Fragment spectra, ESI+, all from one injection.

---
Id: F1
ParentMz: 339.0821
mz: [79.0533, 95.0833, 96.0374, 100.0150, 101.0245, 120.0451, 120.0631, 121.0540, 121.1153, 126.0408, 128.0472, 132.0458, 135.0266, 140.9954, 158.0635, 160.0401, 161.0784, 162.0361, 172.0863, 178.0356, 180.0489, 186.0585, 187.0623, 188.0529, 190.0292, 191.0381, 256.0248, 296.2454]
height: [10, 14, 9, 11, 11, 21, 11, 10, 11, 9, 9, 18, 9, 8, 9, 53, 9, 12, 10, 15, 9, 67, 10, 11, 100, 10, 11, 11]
ann: ["C6H7+", null, null, null, null, "C7H6NO+", null, null, null, null, null, null, "C8H7S+", null, "C7H12NOS+", "C9H6NO2+", null, "C9H8NS+", null, "C6H12NOS2+", null, "C8H12NO2S+", null, "C11H10NS+", null, null, "C14H10NS2+ loss of CH9NO3", null]
Call: Tentative composition C15H19N2O3S2+. Estimated probability 0.81. Eluted at 6.4 min.

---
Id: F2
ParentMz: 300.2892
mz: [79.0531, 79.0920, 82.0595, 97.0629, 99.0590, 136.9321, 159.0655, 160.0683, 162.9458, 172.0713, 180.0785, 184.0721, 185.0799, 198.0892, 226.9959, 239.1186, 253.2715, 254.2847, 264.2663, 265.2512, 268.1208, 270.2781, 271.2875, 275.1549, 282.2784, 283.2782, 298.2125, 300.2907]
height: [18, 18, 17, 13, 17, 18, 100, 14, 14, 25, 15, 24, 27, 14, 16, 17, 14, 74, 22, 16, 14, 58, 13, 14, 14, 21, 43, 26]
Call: Tentative composition C18H38NO2+. Much of the strong signal is not assigned to this ion. Eluted at 6.9 min.

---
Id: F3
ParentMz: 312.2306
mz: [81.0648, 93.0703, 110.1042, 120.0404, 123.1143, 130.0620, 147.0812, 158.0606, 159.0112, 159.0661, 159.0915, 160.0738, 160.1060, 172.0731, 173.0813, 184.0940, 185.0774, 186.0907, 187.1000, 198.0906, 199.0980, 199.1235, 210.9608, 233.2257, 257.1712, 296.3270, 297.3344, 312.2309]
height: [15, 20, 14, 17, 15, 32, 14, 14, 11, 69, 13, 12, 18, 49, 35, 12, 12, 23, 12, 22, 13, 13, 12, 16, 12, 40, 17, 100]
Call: Tentative composition C21H30NO+. Much of the strong signal is not assigned to this ion. Eluted at 6.9 min.

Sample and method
Organism listed for the study: Homo sapiens
MS platform: maXis
Study design: Cultured microbial communities from cystic fibrosis sputum were grown in tubes and sectioned along an oxygen gradient. Tubes were treated with antibiotics (tobramycin) or left untreated, and sections were profiled by LC-MS.
Preparation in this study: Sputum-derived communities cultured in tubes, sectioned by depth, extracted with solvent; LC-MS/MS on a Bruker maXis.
Treatment: untreated
Material: sputum culture section
Study: 3D WinCF Tubes
MassIVE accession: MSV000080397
